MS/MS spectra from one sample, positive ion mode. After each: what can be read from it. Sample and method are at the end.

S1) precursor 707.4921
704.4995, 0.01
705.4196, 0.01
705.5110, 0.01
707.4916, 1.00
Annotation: Best ion formula, uncertain: C35H72NaO12+. This ion alone may not settle the call. RT = 6.6 min

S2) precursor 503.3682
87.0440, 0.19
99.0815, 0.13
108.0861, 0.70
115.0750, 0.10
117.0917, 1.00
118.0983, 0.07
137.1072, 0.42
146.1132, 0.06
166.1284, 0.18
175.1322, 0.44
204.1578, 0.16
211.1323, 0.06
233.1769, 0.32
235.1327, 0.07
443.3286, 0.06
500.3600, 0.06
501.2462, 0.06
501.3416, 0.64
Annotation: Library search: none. Formula: undetermined. Low-mass fragments fit 137.1072 C8H13N2+, 118.0983 C4H12N3O+, 117.0917 C6H13O2+, 87.0440 C4H7O2+. RT = 6.6 min

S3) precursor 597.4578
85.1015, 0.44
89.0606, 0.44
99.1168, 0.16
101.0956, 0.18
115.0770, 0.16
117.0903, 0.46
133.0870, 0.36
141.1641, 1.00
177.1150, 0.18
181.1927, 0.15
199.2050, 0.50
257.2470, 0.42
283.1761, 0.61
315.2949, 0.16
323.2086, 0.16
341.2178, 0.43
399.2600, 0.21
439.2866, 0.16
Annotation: [M+H]+ of C31H64O10; probably CCCCCCCCCCOCC(C)OCC(C)OCC(C)OCCOCCOCCOCCOCCOCCO or a near isomer. Estimated probability 0.71. RT = 6.7 min.
Ranked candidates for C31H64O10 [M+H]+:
  CCCCCCCCCCOCC(C)OCC(C)OCC(C)OCCOCCOCCOCCOCCOCCO, p=0.71
  something else, p=0.29

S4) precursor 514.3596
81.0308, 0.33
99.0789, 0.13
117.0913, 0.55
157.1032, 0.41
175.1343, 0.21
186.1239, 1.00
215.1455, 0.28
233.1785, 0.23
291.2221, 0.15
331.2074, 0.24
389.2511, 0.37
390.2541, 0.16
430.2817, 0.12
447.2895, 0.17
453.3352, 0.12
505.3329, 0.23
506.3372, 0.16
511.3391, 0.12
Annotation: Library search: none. Formula: undetermined. Low-mass fragments fit 117.0913 C6H13O2+. RT = 6.7 min

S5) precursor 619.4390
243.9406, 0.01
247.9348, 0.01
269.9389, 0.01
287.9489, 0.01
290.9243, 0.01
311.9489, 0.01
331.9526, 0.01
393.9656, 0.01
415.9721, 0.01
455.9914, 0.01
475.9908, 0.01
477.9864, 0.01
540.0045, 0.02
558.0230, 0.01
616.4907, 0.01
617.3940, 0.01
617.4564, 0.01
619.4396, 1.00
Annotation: Composition C31H64NaO10+; not identified further. This ion alone may not settle the call. RT = 6.7 min

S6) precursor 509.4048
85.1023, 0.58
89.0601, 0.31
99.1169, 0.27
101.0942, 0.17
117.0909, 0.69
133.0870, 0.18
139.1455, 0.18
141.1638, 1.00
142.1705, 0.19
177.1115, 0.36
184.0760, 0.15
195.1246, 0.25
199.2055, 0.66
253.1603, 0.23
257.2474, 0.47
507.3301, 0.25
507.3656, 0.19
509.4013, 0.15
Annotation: Likely formula C27H56O8 ([M+H]+, ion C27H57O8+). A better scan would help confirm this. Estimated probability 0.73. RT = 6.7 min

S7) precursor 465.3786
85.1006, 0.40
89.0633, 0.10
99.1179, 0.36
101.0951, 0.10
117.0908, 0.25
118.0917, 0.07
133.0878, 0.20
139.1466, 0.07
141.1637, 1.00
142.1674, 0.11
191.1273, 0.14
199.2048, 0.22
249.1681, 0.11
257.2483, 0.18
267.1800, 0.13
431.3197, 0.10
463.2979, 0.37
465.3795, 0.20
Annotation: Likely formula C25H52O7 ([M+H]+, ion C25H53O7+). A better scan would help confirm this. Estimated probability 0.81. RT = 6.7 min.
Ranked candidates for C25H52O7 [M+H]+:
  CCCCCCCCCCCCCOCCOCCOCCOCCOCCOCCO, p=0.31
  CCCCCCC(CCCCC)COCCOCCOCCOCCOCCOCCO, p=0.03
  CCCCCCCC(CCCCC)OCCOCCOCCOCCOCCOCCO, p=0.03
  something else, p=0.63

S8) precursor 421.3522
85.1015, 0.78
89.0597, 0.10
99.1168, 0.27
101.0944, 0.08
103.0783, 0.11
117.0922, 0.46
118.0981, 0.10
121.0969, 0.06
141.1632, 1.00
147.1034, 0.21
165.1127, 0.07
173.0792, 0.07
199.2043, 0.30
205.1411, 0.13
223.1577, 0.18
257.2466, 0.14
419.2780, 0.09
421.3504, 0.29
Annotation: Likely formula C23H48O6 ([M+H]+, ion C23H49O6+). A better scan would help confirm this. Estimated probability 0.71. RT = 6.7 min

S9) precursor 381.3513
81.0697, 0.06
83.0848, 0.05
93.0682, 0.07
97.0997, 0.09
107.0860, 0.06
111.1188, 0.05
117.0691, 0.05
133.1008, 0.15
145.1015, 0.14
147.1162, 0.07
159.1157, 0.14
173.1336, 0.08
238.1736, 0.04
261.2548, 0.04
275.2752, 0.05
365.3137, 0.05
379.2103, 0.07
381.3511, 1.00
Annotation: Composition C28H45+; not identified further. A better scan would help confirm this. RT = 6.7 min

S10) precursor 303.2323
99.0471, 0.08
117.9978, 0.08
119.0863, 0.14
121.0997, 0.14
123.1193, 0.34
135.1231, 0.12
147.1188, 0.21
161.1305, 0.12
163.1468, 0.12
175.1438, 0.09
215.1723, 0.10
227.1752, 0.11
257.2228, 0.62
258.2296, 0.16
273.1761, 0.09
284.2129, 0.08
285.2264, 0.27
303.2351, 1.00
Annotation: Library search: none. Formula: undetermined. Low-mass fragments fit 119.0863 C9H11+. RT = 6.8 min

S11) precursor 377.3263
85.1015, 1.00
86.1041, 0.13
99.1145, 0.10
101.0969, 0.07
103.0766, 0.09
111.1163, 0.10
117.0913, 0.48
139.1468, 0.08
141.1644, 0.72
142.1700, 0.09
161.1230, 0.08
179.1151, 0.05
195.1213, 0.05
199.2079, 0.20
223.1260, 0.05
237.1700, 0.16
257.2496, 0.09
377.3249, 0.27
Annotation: Likely formula C21H44O5 ([M+H]+, ion C21H45O5+). A better scan would help confirm this. Estimated probability 0.75. RT = 6.8 min.
Ranked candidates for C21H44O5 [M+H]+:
  2-[2-[2-(2-tridecoxyethoxy)ethoxy]ethoxy]ethanol, CCCCCCCCCCCCCOCCOCCOCCOCCO, p=0.10
  something else, p=0.90

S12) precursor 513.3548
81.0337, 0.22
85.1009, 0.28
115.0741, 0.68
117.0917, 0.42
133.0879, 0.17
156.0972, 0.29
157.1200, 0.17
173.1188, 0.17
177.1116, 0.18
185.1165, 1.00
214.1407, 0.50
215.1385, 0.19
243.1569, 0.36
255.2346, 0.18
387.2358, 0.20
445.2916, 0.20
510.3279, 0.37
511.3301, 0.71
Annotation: Best ion formula, uncertain: C32H49O5+. A better scan would help confirm this. RT = 6.8 min

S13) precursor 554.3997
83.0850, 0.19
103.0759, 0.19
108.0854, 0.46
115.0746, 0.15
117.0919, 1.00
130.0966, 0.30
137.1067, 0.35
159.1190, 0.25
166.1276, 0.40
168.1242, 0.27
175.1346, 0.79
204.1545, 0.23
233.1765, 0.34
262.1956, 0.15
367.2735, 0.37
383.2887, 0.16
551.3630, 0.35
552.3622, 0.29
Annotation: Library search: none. Formula: undetermined. Low-mass fragments fit 168.1242 C7H14N5+, 137.1067 C8H13N2+, 117.0919 C6H13O2+, 103.0759 C5H11O2+, 83.0850 C6H11+. RT = 6.8 min

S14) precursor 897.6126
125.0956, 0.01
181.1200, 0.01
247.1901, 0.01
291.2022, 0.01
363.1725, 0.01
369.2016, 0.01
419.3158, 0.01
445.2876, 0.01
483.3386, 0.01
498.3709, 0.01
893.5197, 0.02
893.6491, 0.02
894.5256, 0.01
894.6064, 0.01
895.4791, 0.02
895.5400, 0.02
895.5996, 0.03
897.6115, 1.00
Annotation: Best ion formula, uncertain: C44H90NaO16+. This ion alone may not settle the call. RT = 6.8 min

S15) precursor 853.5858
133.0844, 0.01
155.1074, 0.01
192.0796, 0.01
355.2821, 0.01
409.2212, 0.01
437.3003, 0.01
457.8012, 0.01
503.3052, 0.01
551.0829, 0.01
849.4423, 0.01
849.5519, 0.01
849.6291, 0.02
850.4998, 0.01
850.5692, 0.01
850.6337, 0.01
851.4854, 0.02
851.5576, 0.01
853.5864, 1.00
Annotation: Best ion formula, uncertain: C42H86NaO15+. This ion alone may not settle the call. RT = 6.8 min
